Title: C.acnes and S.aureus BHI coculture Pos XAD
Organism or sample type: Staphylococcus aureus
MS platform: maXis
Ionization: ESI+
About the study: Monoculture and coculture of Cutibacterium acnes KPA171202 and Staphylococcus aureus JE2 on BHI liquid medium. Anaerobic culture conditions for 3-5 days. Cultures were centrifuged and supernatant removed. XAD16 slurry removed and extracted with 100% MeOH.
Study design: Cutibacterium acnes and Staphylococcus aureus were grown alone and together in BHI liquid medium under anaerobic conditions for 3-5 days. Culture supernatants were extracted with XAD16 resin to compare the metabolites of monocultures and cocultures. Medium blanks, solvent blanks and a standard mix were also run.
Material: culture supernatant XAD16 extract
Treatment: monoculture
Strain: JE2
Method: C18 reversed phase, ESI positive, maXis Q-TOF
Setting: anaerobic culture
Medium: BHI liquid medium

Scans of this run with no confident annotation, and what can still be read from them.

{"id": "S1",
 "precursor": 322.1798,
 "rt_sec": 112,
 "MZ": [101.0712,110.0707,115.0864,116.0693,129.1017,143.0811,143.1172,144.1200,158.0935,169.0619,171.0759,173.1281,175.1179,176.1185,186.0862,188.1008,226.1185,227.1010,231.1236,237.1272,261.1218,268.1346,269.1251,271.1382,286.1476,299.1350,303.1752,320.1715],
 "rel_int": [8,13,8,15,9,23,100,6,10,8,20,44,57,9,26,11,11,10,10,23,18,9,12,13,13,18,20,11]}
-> Fragments with one fitting formula: 116.0693 C5H10NO2+, 115.0864 C5H11N2O+, 101.0712 C4H9N2O+.

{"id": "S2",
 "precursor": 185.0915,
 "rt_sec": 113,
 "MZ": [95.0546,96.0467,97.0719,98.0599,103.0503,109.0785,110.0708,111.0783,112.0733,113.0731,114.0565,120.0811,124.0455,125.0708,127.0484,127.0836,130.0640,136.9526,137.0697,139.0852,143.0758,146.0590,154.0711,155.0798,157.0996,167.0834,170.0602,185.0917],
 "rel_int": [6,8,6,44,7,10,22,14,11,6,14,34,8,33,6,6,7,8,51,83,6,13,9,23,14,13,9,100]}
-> Ion C8H13N2O3+, likely [M+H]+ of C8H12N2O3; structure open. A better scan would help confirm this. Estimated probability 0.88.
Annotated peaks: 98.0599 C5H8NO+ (C3H5NO2 lost); 103.0503 C3H7N2O2+ (C5H6O lost); 125.0708 C6H9N2O+ (C2H4O2 lost); 137.0697 C7H9N2O+ (CH4O2 lost); 139.0852 C7H11N2O+ (CH2O2 lost); 185.0917 C8H13N2O3+ precursor

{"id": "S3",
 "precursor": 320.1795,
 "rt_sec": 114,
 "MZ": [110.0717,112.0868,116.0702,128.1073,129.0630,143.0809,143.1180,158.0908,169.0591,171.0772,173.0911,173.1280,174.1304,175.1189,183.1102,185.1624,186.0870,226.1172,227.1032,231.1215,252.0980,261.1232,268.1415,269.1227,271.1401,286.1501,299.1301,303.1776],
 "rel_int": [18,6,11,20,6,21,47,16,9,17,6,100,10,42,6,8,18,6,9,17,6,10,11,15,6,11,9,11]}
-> Fragments with one fitting formula: 173.0911 C7H13N2O3+, 143.1180 C7H15N2O+, 143.0809 C6H11N2O2+, 128.1073 C7H14NO+, 116.0702 C5H10NO2+.

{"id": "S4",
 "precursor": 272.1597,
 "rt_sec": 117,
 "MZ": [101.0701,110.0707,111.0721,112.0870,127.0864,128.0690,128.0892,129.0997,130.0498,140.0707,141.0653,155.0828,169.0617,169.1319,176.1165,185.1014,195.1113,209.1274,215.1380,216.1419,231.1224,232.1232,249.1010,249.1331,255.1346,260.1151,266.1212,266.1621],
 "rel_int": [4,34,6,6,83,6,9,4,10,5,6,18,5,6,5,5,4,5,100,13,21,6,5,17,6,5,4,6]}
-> Ion C12H22N3O4+, likely [M+H]+ of C12H21N3O4; structure open. Estimated probability 0.87.
Structure candidates for C12H21N3O4 [M+H]+, most likely first: Gly-Pro-Val, CC(C)C(NC(=O)C1CCCN1C(=O)CN)C(=O)O: 29%; not listed: 71%
Annotated peaks: 110.0707 C5H8N3+; 112.0870 C5H10N3+; 127.0864 C6H11N2O+; 130.0498 C5H8NO3+; 140.0707 C7H10NO2+; 141.0653 C6H9N2O2+; 169.1319 C9H17N2O+; 176.1165 C10H14N3+ (C2H8O4 lost); 195.1113 C10H15N2O2+ (C2H7NO2 lost); 209.1274 C11H17N2O2+ (CH5NO2 lost); 215.1380 C10H19N2O3+ (C2H3NO lost); 255.1346 C12H19N2O4+ (NH3 lost)

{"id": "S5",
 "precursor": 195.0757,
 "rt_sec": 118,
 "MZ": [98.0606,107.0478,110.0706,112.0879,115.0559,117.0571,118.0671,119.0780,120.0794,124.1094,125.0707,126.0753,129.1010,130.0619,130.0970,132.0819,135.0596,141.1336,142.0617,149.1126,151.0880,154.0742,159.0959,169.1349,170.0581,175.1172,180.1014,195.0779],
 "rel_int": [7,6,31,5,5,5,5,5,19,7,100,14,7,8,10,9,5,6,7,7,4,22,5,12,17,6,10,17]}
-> Ion C9H11N2O3+, likely [M+H]+ of C9H10N2O3; structure open. A better scan would help confirm this. Estimated probability 0.78.
Annotated peaks: 98.0606 C5H8NO+ (C4H3NO2 lost); 107.0478 C7H7O+ (C2H4N2O2 lost); 120.0794 C8H10N+ (CHNO3 lost); 125.0707 C6H9N2O+ (C3H2O2 lost); 195.0779 C9H11N2O3+ precursor

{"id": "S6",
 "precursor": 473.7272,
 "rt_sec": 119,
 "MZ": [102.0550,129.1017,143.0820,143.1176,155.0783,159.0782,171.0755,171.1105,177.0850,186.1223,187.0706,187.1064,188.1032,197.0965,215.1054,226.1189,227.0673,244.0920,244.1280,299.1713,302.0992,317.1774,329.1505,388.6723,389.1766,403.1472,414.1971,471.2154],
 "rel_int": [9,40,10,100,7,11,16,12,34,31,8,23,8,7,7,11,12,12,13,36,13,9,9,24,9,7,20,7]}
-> Fragments with one fitting formula: 171.0755 C7H11N2O3+, 143.1176 C7H15N2O+, 102.0550 C4H8NO2+.

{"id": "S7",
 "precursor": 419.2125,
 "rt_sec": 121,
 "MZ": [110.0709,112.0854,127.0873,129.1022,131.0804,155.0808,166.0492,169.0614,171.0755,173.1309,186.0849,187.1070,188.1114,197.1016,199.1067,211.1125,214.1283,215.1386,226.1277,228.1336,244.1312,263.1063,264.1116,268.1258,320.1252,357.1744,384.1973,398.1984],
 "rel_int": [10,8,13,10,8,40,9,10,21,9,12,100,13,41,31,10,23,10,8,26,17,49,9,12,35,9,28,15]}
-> Fragments with one fitting formula: 171.0755 C7H11N2O3+, 131.0804 C5H11N2O2+, 129.1022 C6H13N2O+.

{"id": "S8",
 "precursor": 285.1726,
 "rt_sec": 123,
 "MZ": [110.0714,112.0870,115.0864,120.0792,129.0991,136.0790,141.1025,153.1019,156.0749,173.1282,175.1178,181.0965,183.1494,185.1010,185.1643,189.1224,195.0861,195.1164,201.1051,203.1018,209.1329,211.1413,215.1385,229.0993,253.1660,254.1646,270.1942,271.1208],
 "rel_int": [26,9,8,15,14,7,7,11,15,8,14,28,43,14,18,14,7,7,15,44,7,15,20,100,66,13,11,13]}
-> Fragments with one fitting formula: 153.1019 C8H13N2O+, 141.1025 C7H13N2O+, 115.0864 C5H11N2O+.
